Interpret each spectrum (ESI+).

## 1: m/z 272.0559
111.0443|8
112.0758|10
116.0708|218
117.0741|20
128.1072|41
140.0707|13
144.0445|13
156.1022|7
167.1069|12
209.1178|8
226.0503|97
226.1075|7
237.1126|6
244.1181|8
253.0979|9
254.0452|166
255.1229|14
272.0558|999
Tentative composition C9H13F3NO3S+. It comes off at 165 s.
Peak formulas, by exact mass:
- 272.0558 precursor
- 254.0452 C9H11F3NO2S+ (loss of H2O)
- 226.0503 C8H11F3NOS+ (loss of CH2O2)
- 140.0707 C7H10NO2+ (loss of C2H3F3OS)
- 116.0708 C5H10NO2+ (loss of C4H3F3OS)
- 112.0758 C6H10NO+ (loss of C3H3F3O2S)
Structure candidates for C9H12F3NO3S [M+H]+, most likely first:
- O=C(O)C1CCCN1C(=O)C(CS)C(F)(F)F: 0.38
- O=C(O)C1CCCN1C(=O)CC(S)C(F)(F)F: 0.05
- other: 0.57

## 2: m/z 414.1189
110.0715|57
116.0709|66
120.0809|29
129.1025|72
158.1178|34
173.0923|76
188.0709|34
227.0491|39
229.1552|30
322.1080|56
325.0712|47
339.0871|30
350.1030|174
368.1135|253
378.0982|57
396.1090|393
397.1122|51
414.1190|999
Ranked ion formulas (unconfirmed): C22H16N5O4+ (89% of fragment height). Mass differences fit H2O to 396.1090, 2 H2O to 378.0982, CH2O2 to 368.1135, CH2O2 + H2O to 350.1030. Low-mass fragments fit 158.1178 C8H16NO2+, 129.1025 C6H13N2O+, 120.0809 C8H10N+, 116.0709 C5H10NO2+. It comes off at 147 s.

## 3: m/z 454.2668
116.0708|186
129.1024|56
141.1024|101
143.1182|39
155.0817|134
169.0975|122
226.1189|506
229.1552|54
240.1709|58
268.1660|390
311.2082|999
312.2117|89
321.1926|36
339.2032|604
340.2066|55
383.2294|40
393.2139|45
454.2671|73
Likely formula C21H35N5O6 ([M+H]+, ion C21H36N5O6+). It comes off at 141 s.
Peak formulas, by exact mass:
- 454.2671 precursor
- 393.2139 C19H29N4O5+ (loss of C2H7NO)
- 383.2294 C18H31N4O5+ (loss of C3H5NO)
- 339.2032 C16H27N4O4+ (loss of C5H9NO2)
- 311.2082 C15H27N4O3+ (loss of C6H9NO3)
- 268.1660 C13H22N3O3+ (loss of C8H14N2O3)
- 240.1709 C12H22N3O2+
- 229.1552 C11H21N2O3+
- 226.1189 C10H16N3O3+
- 169.0975 C8H13N2O2+
- 155.0817 C7H11N2O2+
- 141.1024 C7H13N2O+
- 129.1024 C6H13N2O+
- 116.0708 C5H10NO2+
Structure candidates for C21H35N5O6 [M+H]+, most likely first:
- CC(C)CC(NC(=O)C1CCCN1C(=O)CN)C(=O)NC(C)C(=O)N1CCCC1C(=O)O: 0.19
- CCC(C)C(NC(=O)CNC(=O)C1CCCN1)C(=O)NC(C)C(=O)N1CCCC1C(=O)O (in silico): 0.04
- other: 0.77

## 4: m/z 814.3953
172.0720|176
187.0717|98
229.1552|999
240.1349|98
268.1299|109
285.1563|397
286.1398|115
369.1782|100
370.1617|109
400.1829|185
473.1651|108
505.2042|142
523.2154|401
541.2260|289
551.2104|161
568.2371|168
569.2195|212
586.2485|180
No annotation. It comes off at 164 s.

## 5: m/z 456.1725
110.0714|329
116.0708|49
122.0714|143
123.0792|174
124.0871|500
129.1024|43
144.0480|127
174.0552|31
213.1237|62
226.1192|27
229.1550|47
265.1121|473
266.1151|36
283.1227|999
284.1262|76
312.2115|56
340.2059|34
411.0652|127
Ranked ion formulas (unconfirmed): C20H31N3O5PS+ (95% of fragment height). It comes off at 141 s.

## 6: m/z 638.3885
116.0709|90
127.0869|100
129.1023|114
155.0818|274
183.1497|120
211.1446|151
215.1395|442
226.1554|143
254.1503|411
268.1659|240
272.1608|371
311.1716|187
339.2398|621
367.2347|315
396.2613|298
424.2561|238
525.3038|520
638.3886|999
Tentative composition C30H52N7O8+. It comes off at 178 s.
Peak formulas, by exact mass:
- 638.3886 precursor
- 525.3038 C24H41N6O7+ (loss of C6H11NO)
- 424.2561 C20H34N5O5+
- 339.2398 C17H31N4O3+
- 268.1659 C13H22N3O3+
- 254.1503 C12H20N3O3+
- 226.1554 C11H20N3O2+
- 215.1395 C10H19N2O3+
- 211.1446 C11H19N2O2+
- 183.1497 C10H19N2O+
- 155.0818 C7H11N2O2+
- 129.1023 C6H13N2O+
- 127.0869 C6H11N2O+
- 116.0709 C5H10NO2+

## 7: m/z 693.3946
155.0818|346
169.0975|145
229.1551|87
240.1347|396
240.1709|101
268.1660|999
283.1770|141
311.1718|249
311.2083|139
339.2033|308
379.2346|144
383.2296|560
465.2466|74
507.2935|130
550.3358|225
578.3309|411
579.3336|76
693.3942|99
Low-mass fragments fit 155.0818 C7H11N2O2+. It comes off at 161 s.

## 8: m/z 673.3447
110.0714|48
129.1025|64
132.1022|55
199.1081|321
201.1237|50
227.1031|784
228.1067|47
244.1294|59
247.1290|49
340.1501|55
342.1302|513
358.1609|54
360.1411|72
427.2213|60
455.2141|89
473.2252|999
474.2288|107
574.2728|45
Low-mass fragments fit 132.1022 C6H14NO2+, 129.1025 C6H13N2O+. It comes off at 142 s.

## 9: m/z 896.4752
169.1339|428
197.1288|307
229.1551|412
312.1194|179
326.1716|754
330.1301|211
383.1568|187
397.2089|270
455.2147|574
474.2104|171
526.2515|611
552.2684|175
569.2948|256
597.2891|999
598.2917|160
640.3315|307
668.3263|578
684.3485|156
Low-mass fragments fit 169.1339 C9H17N2O+. It comes off at 156 s.

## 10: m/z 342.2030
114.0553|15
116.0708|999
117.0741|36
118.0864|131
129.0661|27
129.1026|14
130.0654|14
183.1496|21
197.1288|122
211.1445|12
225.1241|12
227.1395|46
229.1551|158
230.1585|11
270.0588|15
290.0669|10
Ranked ion formulas (unconfirmed): C16H28N3O5+ (86% of fragment height). Low-mass fragments fit 118.0864 C5H12NO2+, 116.0708 C5H10NO2+. It comes off at 159 s.

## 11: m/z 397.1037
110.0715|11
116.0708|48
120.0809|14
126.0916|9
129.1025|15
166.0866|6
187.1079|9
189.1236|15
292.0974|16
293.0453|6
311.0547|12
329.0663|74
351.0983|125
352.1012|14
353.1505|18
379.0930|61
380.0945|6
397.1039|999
Ranked ion formulas (unconfirmed): C17H18FN2O8+ (86% of fragment height). Mass differences fit H2O to 379.0930, CH2O2 to 351.0983. Low-mass fragments fit 129.1025 C6H13N2O+, 126.0916 C7H12NO+, 120.0809 C8H10N+, 116.0708 C5H10NO2+. It comes off at 160 s.

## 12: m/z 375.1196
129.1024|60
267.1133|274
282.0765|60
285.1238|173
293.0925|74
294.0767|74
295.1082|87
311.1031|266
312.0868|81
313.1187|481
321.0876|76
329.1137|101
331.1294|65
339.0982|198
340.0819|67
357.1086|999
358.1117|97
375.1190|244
Likely formula C18H18N2O7 ([M+H]+, ion C18H19N2O7+). It comes off at 115 s.
Peak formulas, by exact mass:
- 375.1190 precursor
- 357.1086 C18H17N2O6+ (loss of H2O)
- 340.0819 C18H14NO6+ (loss of H2O + NH3)
- 339.0982 C18H15N2O5+ (loss of 2 H2O)
- 331.1294 C17H19N2O5+ (loss of CO2)
- 329.1137 C17H17N2O5+ (loss of CH2O2)
- 321.0876 C18H13N2O4+ (loss of 3 H2O)
- 313.1187 C17H17N2O4+ (loss of CH2O3)
- 312.0868 C17H14NO5+ (loss of CH5NO2)
- 311.1031 C17H15N2O4+ (loss of CH2O2 + H2O)
- 295.1082 C17H15N2O3+ (loss of CH4O4)
- 294.0767 C17H12NO4+ (loss of CH7NO3)
- 293.0925 C17H13N2O3+ (loss of CH6O4)
- 285.1238 C16H17N2O3+ (loss of C2H2O4)
- 282.0765 C16H12NO4+ (loss of C2H7NO3)
- 267.1133 C16H15N2O2+ (loss of C2H4O5)
- 129.1024 C6H13N2O+

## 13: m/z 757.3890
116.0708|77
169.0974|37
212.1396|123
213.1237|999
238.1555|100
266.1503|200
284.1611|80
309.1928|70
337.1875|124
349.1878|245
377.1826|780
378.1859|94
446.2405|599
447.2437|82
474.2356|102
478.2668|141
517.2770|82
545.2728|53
Ranked ion formulas (unconfirmed): C40H57N2O12+ (100% of fragment height). Low-mass fragments fit 116.0708 C5H10NO2+. It comes off at 151 s.

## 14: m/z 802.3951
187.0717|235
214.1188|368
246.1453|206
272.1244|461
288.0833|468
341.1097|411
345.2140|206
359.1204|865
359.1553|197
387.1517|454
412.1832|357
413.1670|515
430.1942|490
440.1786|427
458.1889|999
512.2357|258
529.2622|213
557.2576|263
Unknown. It comes off at 169 s.

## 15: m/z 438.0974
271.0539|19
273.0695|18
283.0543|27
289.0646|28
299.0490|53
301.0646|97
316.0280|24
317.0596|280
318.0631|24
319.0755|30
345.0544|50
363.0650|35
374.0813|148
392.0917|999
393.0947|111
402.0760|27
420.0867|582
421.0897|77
Ranked ion formulas (unconfirmed): C18H20N3O8S+ (89% of fragment height). If right, neutral C18H19N3O8S, [M+H]+. Assuming C18H20N3O8S+: assigned ions: 420.0867 C18H18N3O7S+, 392.0917 C17H18N3O6S+, 374.0813 C17H16N3O5S+, 345.0544 C16H13N2O5S+, 317.0596 C15H13N2O4S+, 301.0646 C15H13N2O3S+, 299.0490 C15H11N2O3S+. Mass differences fit H2O to 420.0867, CH2O2 to 392.0917, CH2O2 + H2O to 374.0813. It comes off at 176 s.

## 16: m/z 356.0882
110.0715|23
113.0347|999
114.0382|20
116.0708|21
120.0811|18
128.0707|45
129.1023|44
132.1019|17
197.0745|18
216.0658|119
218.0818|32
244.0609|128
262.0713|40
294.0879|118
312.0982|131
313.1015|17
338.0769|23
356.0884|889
Ranked ion formulas (unconfirmed): C15H16F2N3O3S+ (92% of fragment height); C17H14N3O6+ (86% of fragment height). If right, neutral C15H15F2N3O3S, [M+H]+. Assuming C15H16F2N3O3S+: main product ions: 312.0982 C14H16F2N3OS+, 294.0879 C14H14F2N3S+, 262.0713 C11H14F2NO2S+, 244.0609 C11H12F2NOS+, 129.1023 C6H13N2O+, 128.0707 C6H10NO2+, 113.0347 C4H5N2O2+. Mass differences fit CO2 to 312.0982. It comes off at 109 s.

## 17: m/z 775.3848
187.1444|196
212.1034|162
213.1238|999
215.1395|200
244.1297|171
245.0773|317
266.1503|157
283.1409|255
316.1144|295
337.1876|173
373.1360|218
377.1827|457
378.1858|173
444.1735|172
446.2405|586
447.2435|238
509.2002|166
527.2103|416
No annotation. It comes off at 150 s.

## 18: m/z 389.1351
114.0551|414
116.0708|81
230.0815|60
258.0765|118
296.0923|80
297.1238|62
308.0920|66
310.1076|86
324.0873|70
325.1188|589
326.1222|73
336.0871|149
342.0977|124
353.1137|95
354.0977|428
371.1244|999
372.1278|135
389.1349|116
Likely formula C19H20N2O7 ([M+H]+, ion C19H21N2O7+). It comes off at 143 s.
Peak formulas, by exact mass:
- 389.1349 precursor
- 371.1244 C19H19N2O6+ (loss of H2O)
- 354.0977 C19H16NO6+ (loss of H2O + NH3)
- 353.1137 C19H17N2O5+ (loss of 2 H2O)
- 342.0977 C18H16NO6+ (loss of CH5NO)
- 336.0871 C19H14NO5+ (loss of 2 H2O + NH3)
- 325.1188 C18H17N2O4+ (loss of CH2O2 + H2O)
- 324.0873 C18H14NO5+ (loss of CH7NO2)
- 310.1076 C18H16NO4+ (loss of CH5NO3)
- 308.0920 C18H14NO4+ (loss of CH7NO3)
- 297.1238 C17H17N2O3+ (loss of C2H4O4)
- 296.0923 C17H14NO4+ (loss of C2H7NO3)
- 258.0765 C14H12NO4+ (loss of C5H9NO3)
- 230.0815 C13H12NO3+ (loss of C6H9NO4)
- 116.0708 C5H10NO2+
- 114.0551 C5H8NO2+

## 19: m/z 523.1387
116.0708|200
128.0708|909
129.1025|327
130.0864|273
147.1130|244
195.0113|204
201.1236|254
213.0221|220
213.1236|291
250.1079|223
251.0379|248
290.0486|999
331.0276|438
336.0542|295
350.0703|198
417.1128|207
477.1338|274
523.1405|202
Ranked ion formulas (unconfirmed): C23H27N2O10S+ (96% of fragment height). Mass differences fit CH2O2 to 477.1338. Low-mass fragments fit 147.1130 C6H15N2O2+, 130.0864 C6H12NO2+, 129.1025 C6H13N2O+, 128.0708 C6H10NO2+, 116.0708 C5H10NO2+. It comes off at 136 s.

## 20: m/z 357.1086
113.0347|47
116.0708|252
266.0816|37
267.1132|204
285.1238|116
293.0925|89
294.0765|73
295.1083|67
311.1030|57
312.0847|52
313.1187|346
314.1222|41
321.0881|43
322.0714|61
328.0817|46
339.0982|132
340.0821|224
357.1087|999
Likely formula C18H16N2O6 ([M+H]+, ion C18H17N2O6+). It comes off at 152 s.
Peak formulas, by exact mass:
- 357.1087 precursor
- 340.0821 C18H14NO6+ (loss of NH3)
- 339.0982 C18H15N2O5+ (loss of H2O)
- 328.0817 C17H14NO6+ (loss of CH3N)
- 322.0714 C18H12NO5+ (loss of H2O + NH3)
- 321.0881 C18H13N2O4+ (loss of 2 H2O)
- 313.1187 C17H17N2O4+ (loss of CO2)
- 311.1030 C17H15N2O4+ (loss of CH2O2)
- 295.1083 C17H15N2O3+ (loss of CH2O3)
- 294.0765 C17H12NO4+ (loss of CH5NO2)
- 293.0925 C17H13N2O3+ (loss of CH2O2 + H2O)
- 285.1238 C16H17N2O3+ (loss of C2O3)
- 267.1132 C16H15N2O2+ (loss of C2H2O4)
- 266.0816 C16H12NO3+ (loss of C2H5NO3)
- 116.0708 C5H10NO2+
- 113.0347 C4H5N2O2+
Structure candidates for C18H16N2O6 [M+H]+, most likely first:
- CCCCc1cc2c(=O)cc(C(=O)O)[nH]c2c2c(=O)cc(C(=O)O)[nH]c12: 0.07
- minocromil, CCCc1c2nc(C(=O)O)cc(NC)c2cc2c(=O)cc(C(=O)O)oc12: 0.07
- O=C(O)C1=NC(C(=O)O)CC(C=CN2c3ccccc3CC2C(=O)O)=C1 (in silico): 0.04
- other: 0.82

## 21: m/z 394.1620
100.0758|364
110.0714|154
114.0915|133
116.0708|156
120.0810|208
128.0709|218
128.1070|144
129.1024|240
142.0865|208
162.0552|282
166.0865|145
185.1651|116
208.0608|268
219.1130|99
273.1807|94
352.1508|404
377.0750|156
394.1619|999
Tentative composition C18H24N3O7+. Another ion of the same compound would help confirm this. It comes off at 126 s.
Peak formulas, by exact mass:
- 394.1619 precursor
- 352.1508 C16H22N3O6+ (loss of C2H2O)
- 219.1130 C12H15N2O2+ (loss of C6H9NO5)
- 208.0608 C10H10NO4+ (loss of C8H14N2O3)
- 166.0865 C9H12NO2+
- 162.0552 C9H8NO2+
- 142.0865 C7H12NO2+
- 129.1024 C6H13N2O+
- 128.1070 C7H14NO+
- 128.0709 C6H10NO2+
- 120.0810 C8H10N+
- 116.0708 C5H10NO2+
- 114.0915 C6H12NO+
- 110.0714 C5H8N3+
- 100.0758 C5H10NO+

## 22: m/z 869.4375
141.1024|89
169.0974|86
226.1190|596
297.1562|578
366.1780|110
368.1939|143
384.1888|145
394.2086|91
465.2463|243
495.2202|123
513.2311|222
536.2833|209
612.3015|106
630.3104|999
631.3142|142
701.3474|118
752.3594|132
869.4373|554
Low-mass fragments fit 141.1024 C7H13N2O+. It comes off at 111 s.

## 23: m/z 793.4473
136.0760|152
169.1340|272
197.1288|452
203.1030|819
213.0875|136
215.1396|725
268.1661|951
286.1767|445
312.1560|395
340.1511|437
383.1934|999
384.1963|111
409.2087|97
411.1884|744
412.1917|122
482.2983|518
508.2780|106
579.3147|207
Low-mass fragments fit 169.1340 C9H17N2O+, 136.0760 C8H10NO+. It comes off at 171 s.

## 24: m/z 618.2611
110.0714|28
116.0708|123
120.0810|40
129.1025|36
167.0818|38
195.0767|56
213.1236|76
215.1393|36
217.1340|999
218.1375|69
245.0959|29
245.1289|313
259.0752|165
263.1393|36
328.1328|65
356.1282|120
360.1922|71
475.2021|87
Likely formula C29H39N5O8S ([M+H]+, ion C29H40N5O8S+). A better scan would help confirm this. It comes off at 178 s.
Peak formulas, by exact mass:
- 475.2021 C23H31N4O5S+ (loss of C6H9NO3)
- 356.1282 C15H22N3O5S+
- 245.1289 C14H17N2O2+
- 217.1340 C13H17N2O+
- 213.1236 C10H17N2O3+
- 195.0767 C9H11N2O3+
- 120.0810 C8H10N+
- 116.0708 C5H10NO2+

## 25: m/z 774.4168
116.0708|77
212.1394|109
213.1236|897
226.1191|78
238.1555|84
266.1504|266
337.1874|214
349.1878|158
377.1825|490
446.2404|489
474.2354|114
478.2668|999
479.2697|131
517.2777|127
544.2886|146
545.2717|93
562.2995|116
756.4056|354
Mass differences fit H2O to 756.4056. Low-mass fragments fit 116.0708 C5H10NO2+. It comes off at 124 s.

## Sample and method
Species: Streptomyces sp.
MS platform: Q Exactive
Sample metadata: medium: ISP-2 agar; extract: methanol; time: 14 days; material: culture extract; method: C18 reversed phase, positive mode DDA, Q Exactive
Dataset: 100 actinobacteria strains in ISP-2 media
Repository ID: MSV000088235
